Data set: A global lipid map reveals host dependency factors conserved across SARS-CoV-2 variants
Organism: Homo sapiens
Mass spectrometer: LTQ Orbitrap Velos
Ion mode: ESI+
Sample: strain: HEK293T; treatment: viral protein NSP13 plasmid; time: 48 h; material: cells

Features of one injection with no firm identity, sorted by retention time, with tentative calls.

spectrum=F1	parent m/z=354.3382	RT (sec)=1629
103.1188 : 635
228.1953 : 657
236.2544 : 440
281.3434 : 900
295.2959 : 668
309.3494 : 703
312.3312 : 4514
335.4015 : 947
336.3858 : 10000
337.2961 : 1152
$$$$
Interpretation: Ion formula probably C22H44NO2+. A better scan would help confirm this. Much of the strong signal is not assigned to this ion.

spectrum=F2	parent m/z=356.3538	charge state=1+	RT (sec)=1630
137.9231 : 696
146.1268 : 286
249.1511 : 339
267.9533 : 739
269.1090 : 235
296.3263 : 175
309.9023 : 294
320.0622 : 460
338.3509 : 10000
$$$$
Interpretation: The ion is C22H46NO2+. Much of the strong signal is not assigned to this ion.

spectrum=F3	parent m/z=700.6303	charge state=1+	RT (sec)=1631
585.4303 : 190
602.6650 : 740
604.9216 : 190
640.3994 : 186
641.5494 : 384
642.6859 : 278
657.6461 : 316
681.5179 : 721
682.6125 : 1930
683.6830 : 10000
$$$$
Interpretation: Ion formula probably C42H86NO4S+. A better scan would help confirm this. Much of the strong signal is not assigned to this ion.

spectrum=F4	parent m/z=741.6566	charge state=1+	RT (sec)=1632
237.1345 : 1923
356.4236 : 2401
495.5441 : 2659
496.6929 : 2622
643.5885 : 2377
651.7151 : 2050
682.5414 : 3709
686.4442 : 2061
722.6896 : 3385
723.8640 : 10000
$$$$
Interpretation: Ion formula probably C44H89N2O4S+. Another ion of the same compound would help confirm this.

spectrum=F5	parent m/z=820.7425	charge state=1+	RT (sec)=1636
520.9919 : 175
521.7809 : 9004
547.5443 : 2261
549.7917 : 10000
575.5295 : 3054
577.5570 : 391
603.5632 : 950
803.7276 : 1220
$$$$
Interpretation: Ion formula probably C51H98NO6+. Much of the strong signal is not assigned to this ion.

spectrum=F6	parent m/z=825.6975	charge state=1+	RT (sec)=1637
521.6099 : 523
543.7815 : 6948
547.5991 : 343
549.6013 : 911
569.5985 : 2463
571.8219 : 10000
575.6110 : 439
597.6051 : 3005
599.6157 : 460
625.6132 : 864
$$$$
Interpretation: The ion is C51H94NaO6+. A better scan would help confirm this. Much of the strong signal is not assigned to this ion.

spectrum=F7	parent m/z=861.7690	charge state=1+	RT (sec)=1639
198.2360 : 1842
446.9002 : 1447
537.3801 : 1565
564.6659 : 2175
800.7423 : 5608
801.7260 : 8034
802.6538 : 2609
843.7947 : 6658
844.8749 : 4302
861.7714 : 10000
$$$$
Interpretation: Ion formula probably C53H101N2O6+. Another ion of the same compound would help confirm this.

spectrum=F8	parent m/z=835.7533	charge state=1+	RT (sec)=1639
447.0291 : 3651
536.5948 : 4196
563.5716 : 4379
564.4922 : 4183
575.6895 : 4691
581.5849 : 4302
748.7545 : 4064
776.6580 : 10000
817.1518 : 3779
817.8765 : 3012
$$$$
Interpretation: Ion formula probably C51H99N2O6+. Another ion of the same compound would help confirm this.

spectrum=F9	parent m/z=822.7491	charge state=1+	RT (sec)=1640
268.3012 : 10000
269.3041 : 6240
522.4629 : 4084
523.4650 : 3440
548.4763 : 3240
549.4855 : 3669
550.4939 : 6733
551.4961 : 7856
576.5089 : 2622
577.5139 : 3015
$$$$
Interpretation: Ion formula probably C51H98NO6+. What was isolated is the M+2 isotope of that ion.

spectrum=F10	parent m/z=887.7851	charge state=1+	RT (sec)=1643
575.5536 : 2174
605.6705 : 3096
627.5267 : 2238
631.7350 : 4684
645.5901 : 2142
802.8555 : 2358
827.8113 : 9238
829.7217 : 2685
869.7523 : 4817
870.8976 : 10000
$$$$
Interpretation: Ion formula probably C55H103N2O6+. Another ion of the same compound would help confirm this.

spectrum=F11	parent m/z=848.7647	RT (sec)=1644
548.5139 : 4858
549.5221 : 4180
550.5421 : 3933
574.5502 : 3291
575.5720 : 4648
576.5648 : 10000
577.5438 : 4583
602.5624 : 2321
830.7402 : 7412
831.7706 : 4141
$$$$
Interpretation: Ion formula probably C53H100NO6+. What was isolated is the M+2 isotope of that ion.

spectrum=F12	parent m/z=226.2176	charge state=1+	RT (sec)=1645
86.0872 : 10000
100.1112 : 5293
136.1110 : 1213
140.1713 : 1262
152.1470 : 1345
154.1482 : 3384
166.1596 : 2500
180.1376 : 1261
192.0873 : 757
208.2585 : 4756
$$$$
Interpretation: Ion formula probably C14H28NO+. A better scan would help confirm this. Much of the strong signal is not assigned to this ion.

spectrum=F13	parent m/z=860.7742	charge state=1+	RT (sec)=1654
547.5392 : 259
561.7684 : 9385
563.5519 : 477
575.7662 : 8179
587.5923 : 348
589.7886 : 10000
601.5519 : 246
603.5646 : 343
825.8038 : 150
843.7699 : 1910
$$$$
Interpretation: Ion formula probably C54H102NO6+. A better scan would help confirm this.

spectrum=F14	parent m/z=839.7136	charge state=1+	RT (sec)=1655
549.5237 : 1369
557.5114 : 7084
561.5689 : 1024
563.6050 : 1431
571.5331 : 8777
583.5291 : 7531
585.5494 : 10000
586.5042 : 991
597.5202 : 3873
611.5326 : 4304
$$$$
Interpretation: The ion is C52H96NaO6+. Another ion of the same compound would help confirm this.

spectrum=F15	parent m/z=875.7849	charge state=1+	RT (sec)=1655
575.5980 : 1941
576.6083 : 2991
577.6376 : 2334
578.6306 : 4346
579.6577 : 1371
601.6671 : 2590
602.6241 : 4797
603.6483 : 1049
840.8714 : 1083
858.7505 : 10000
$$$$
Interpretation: Ion formula probably C54H103N2O6+. A better scan would help confirm this.
